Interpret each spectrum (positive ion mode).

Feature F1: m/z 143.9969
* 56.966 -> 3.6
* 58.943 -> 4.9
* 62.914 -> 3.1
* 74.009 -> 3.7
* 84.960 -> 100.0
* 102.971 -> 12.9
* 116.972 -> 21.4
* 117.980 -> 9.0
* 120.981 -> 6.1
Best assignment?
Likely inorganic or metal-containing ion. (p = 0.80). Observed at 1.2 min.

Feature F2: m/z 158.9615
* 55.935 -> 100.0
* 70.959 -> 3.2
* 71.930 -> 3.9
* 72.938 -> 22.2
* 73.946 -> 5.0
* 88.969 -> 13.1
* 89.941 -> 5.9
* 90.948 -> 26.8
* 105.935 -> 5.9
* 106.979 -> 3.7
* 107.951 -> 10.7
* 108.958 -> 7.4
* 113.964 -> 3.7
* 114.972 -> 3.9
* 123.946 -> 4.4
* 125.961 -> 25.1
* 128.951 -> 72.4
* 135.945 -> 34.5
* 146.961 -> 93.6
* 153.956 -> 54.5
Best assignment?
Likely inorganic or metal-containing ion. (p = 0.80). Observed at 1.3 min.

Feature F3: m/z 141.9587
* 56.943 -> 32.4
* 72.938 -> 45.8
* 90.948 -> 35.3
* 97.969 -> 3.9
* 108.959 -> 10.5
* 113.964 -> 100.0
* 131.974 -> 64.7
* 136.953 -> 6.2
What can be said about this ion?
Likely inorganic or metal-containing ion. (p = 0.80). Observed at 1.6 min.

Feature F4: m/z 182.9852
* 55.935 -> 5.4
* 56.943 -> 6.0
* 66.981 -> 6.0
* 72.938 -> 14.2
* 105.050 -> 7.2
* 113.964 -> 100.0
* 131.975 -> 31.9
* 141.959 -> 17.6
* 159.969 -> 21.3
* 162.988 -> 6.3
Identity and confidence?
Likely inorganic or metal-containing ion. (p = 0.80). Observed at 1.4 min.

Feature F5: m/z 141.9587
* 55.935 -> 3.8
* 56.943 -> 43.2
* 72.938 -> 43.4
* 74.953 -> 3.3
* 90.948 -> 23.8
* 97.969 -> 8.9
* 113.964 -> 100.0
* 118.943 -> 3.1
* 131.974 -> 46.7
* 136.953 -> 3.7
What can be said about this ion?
Likely inorganic or metal-containing ion. (p = 0.80). Observed at 0.8 min.

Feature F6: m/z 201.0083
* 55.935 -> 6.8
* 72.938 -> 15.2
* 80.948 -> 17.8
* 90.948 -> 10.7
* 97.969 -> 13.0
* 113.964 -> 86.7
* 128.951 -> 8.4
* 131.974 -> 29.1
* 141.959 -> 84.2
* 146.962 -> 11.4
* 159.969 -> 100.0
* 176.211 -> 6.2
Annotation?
Likely inorganic or metal-containing ion. (p = 0.80). Observed at 0.8 min.

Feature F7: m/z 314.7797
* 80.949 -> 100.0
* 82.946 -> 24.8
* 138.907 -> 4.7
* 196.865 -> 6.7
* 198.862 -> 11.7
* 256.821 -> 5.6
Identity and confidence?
Likely inorganic or metal-containing ion. (p = 0.80). Observed at 0.5 min.

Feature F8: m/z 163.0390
* 51.279 -> 2.3
* 62.172 -> 2.2
* 69.268 -> 2.3
* 90.805 -> 2.5
* 133.028 -> 18.8 <C8H5O2+ loss of CH2O>
* 135.044 -> 13.6 <C8H7O2+ loss of CO>
* 163.039 -> 100.0 <C9H7O3+ (precursor)>
Which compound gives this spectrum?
Ion formula C9H7O3+; adduct and structure open. (p = 0.97). Observed at 1.1 min.

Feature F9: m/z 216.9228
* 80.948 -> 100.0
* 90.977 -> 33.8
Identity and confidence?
Likely inorganic or metal-containing ion. (p = 0.65). Observed at 0.7 min.

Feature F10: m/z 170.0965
* 50.117 -> 4.2
* 74.853 -> 4.5
* 80.611 -> 4.4
* 92.050 -> 11.6 <C6H6N+ loss of C6H6>
* 93.058 -> 10.0 <C6H7N+•>
* 170.096 -> 100.0 <C12H12N+ (precursor)>
Best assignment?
Ion formula C12H12N+; adduct and structure open. (p = 1.00). Observed at 0.8 min.

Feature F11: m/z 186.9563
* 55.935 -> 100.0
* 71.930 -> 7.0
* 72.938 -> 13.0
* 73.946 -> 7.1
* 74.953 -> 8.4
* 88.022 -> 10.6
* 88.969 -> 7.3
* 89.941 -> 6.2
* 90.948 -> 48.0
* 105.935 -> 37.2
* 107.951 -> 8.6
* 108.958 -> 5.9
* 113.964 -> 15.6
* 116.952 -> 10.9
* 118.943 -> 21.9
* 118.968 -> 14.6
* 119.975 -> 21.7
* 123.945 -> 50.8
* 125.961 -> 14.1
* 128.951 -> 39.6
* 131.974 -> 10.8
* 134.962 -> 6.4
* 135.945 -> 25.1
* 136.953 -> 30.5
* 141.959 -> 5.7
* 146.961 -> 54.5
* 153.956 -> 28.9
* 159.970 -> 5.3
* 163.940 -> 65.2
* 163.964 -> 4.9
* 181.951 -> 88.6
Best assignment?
Likely inorganic or metal-containing ion. (p = 0.80). Observed at 1.6 min.

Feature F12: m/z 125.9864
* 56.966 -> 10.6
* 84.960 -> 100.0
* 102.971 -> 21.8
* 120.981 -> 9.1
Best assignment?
Reads as calcium adduct ion (CaC3H4NO2+). (p = 0.65). Observed at 1.1 min.

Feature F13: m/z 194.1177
* 58.066 -> 15.7 <C3H8N+ loss of C8H8O2>
* 107.049 -> 5.4 <C7H7O+ loss of C4H9NO>
* 135.044 -> 56.0 <C8H7O2+ loss of C3H9N>
* 194.117 -> 100.0 <C11H16NO2+ (precursor)>
Identity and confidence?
[M]+ of C11H16NO2; best candidate, uncertain: (4-carboxyphenyl)methyl-trimethylazanium, C[N+](C)(C)Cc1ccc(C(=O)O)cc1. (p = 0.58). Observed at 0.8 min.
Candidates for C11H16NO2 [M]+, with the chance of each: (4-carboxyphenyl)methyl-trimethylazanium, C[N+](C)(C)Cc1ccc(C(=O)O)cc1 (0.58); (3-carboxyphenyl)methyl-trimethylazanium, C[N+](C)(C)Cc1cccc(C(=O)O)c1 (0.06); not listed (0.36)

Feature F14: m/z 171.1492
* 72.045 -> 46.3 <C3H6NO+ loss of C6H13N>
* 83.086 -> 9.1 <C6H11+ loss of C3H8N2O>
* 88.953 -> 5.9
* 89.071 -> 75.2 <C3H9N2O+ loss of C6H10>
* 114.954 -> 6.2
* 171.150 -> 100.0 <C9H19N2O+ (precursor)>
Annotation?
Tentatively 3-Cyclohexyl-1,1-dimethylurea, CN(C)C(=O)NC1CCCCC1 or a related isomer (C9H18N2O, [M+H]+). (p = 0.57). Observed at 1.4 min.
Candidates for C9H18N2O [M+H]+, with the chance of each: 3-Cyclohexyl-1,1-dimethylurea, CN(C)C(=O)NC1CCCCC1 (0.33); not listed (0.67)

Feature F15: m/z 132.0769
* 86.097 -> 15.8
* 87.056 -> 3.5
* 90.055 -> 100.0 <C3H8NO2+ loss of CH2N2>
* 90.904 -> 8.5
* 132.077 -> 66.8 <C4H10N3O2+ (precursor)>
What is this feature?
Likely Creatine, CN(CC(=O)O)C(=N)N (C4H9N3O2, [M+H]+). Class: Carboxylic acids and derivatives. (p = 0.88). Observed at 0.6 min.
Candidates for C4H9N3O2 [M+H]+, with the chance of each: Creatine, CN(CC(=O)O)C(=N)N (0.88); not listed (0.12)

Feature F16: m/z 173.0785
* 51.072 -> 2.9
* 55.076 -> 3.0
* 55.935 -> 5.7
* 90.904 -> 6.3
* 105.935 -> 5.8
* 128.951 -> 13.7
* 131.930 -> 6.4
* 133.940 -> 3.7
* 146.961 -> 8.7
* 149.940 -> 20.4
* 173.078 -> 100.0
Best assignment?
Likely inorganic or metal-containing ion. (p = 0.80). Observed at 0.6 min.

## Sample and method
Species: Pueraria montana var. lobata
Mass spectrometer: orbitrap Q-Exactive focus
Time: 100 min
Material: donor compartment buffer with extract after jejunum exposure
Treatment: exposed to porcine jejunum
Data set: 2107 absorption Pueraria montana lobata
MassIVE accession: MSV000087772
